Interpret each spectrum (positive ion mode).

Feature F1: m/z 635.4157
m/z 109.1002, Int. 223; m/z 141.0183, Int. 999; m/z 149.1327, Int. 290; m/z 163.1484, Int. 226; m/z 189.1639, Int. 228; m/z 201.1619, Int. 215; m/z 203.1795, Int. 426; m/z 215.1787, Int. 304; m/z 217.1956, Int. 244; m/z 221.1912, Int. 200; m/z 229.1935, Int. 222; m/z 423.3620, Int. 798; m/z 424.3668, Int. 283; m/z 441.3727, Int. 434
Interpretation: Ion C36H59O9+, likely [M+H]+ of C36H58O9; structure open. Confidence 0.87. RT 5.9 min.
Annotated peaks: 441.3727 C30H49O2+ | 423.3620 C30H47O+ | 217.1956 C16H25+ | 215.1787 C16H23+ | 203.1795 C15H23+ | 189.1639 C14H21+ | 163.1484 C12H19+ | 149.1327 C11H17+ | 141.0183 C6H5O4+
Candidates for C36H58O9 [M+H]+, with the chance of each: soyasapogenol B 3-O-beta-glucuronide, CC1(C)CC(O)C2(C)CCC3(C)C(=CCC4C5(C)CCC(OC6OC(C(=O)O)C(O)C(O)C6O)C(C)(CO)C5CCC43C)C2C1 0.17 | other 0.83

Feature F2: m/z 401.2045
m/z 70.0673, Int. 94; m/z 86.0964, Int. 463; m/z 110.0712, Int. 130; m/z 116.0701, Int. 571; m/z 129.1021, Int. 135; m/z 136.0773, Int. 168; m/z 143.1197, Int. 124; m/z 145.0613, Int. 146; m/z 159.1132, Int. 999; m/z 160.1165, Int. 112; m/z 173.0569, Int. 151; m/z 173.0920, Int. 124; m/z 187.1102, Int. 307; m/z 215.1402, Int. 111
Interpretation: Low-mass fragments fit 173.0920 C7H13N2O3+, 159.1132 C7H15N2O2+, 145.0613 C5H9N2O3+, 129.1021 C6H13N2O+, 110.0712 C5H8N3+, 86.0964 C5H12N+. RT 3.0 min.

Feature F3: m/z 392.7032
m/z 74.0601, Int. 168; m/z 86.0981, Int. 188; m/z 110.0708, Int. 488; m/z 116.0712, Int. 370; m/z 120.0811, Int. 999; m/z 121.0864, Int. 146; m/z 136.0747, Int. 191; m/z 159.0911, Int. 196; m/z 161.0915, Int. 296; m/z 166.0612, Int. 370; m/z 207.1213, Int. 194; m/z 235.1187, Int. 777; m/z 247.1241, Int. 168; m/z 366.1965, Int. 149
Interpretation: Low-mass fragments fit 120.0811 C8H10N+, 74.0601 C3H8NO+. RT 3.3 min.

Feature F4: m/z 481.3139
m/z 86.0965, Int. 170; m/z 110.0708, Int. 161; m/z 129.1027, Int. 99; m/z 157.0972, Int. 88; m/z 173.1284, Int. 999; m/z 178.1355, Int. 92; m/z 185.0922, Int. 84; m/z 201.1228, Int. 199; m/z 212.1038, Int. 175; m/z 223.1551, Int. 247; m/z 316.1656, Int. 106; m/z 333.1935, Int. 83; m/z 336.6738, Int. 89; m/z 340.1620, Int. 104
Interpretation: Low-mass fragments fit 173.1284 C8H17N2O2+, 157.0972 C7H13N2O2+, 129.1027 C6H13N2O+, 86.0965 C5H12N+. RT 3.2 min.

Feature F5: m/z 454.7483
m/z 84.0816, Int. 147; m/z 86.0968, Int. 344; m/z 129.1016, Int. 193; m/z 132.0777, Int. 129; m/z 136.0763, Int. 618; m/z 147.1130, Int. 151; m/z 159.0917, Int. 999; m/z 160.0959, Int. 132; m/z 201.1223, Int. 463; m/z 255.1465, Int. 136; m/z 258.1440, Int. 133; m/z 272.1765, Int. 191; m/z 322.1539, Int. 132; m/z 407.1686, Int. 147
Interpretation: Low-mass fragments fit 159.0917 C10H11N2+, 147.1130 C6H15N2O2+, 86.0968 C5H12N+. RT 3.6 min.

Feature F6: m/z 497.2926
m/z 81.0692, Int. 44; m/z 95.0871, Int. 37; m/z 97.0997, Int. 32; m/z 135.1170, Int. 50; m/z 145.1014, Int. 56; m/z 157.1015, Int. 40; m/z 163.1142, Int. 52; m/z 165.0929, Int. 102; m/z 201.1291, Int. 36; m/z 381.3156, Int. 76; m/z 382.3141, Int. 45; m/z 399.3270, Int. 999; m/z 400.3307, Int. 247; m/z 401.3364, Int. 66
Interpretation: Ion C27H45O6S+, likely [M+H]+ of C27H44O6S; structure open. Class: Steroids and steroid derivatives. Confidence 0.87. RT 6.2 min.
Annotated peaks: 399.3270 C27H43O2+ loss of H2O4S | 163.1142 C8H19OS+ | 145.1014 C11H13+ | 135.1170 C10H15+ | 81.0692 C6H9+

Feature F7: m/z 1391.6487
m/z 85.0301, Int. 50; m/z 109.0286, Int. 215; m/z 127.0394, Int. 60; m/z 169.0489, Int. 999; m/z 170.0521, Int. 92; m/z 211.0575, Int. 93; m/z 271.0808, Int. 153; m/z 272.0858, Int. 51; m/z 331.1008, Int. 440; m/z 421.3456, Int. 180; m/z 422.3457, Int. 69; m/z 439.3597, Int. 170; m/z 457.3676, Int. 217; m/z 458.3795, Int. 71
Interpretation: Low-mass fragments fit 127.0394 C6H7O3+, 109.0286 C6H5O2+. RT 5.2 min.

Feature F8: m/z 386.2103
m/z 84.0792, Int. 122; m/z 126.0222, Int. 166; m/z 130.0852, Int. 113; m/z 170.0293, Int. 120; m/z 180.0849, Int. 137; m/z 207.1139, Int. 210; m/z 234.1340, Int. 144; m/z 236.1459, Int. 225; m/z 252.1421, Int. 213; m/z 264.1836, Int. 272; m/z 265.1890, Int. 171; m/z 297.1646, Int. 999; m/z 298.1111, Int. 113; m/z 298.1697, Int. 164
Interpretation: Unknown. RT 3.6 min.

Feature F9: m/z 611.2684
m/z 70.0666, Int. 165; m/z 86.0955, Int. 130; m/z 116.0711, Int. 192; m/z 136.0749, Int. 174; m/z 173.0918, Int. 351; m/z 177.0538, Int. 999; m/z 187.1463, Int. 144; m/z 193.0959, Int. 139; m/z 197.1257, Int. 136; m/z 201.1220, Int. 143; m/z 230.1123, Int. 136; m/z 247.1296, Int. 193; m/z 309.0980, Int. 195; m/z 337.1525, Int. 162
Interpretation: Low-mass fragments fit 173.0918 C7H13N2O3+, 116.0711 C5H10NO2+. RT 3.1 min.

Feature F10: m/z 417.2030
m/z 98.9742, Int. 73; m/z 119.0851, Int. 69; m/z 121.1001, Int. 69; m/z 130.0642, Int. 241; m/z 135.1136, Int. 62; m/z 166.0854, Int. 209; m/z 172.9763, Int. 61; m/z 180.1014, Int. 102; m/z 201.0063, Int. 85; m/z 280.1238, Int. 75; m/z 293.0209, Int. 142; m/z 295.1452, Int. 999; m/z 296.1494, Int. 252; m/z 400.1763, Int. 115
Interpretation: Neutral losses: NH3 to 400.1763. Low-mass fragments fit 119.0851 C9H11+. RT 5.2 min.

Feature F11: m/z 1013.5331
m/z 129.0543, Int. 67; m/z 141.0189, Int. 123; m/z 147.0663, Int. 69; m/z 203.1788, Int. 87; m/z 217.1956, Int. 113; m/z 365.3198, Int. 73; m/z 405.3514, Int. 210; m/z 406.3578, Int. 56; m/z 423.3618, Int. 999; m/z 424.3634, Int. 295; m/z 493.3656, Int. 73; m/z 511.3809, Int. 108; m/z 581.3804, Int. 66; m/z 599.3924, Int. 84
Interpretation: Ion C51H81O20+, likely [M+H]+ of C51H80O20; structure open. Confidence 0.79. RT 5.5 min.
Annotated peaks: 423.3618 C30H47O+ | 405.3514 C30H45+ | 365.3198 C27H41+ | 217.1956 C16H25+ | 203.1788 C15H23+ | 141.0189 C6H5O4+ | 129.0543 C6H9O3+
Candidates for C51H80O20 [M+H]+, with the chance of each: CC1OC(OC2C(OC3C(OC4CCC5(C)C(CCC6(C)C5CC=C5C7CC(C)(C)CC(OC=CC(=O)O)C7(C)CCC56C)C4(C)CO)OC(C(=O)O)C(O)C3O)OC(CO)C(O)C2O)C(O)C(O)C1O 0.45 | other 0.55

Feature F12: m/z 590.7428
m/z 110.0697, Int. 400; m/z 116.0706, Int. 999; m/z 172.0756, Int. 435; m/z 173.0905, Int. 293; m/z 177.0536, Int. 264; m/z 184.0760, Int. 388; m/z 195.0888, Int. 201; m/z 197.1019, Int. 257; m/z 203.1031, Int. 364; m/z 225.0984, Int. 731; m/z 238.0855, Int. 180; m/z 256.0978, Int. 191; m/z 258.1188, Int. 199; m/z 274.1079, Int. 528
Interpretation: Low-mass fragments fit 116.0706 C5H10NO2+. RT 3.1 min.

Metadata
Organism: Acinonyx jubatus
MS platform: maXis
Sample metadata: material: feces; health: healthy; method: C18 positive ESI maXis; treatment: original diet (Special Beef)
Data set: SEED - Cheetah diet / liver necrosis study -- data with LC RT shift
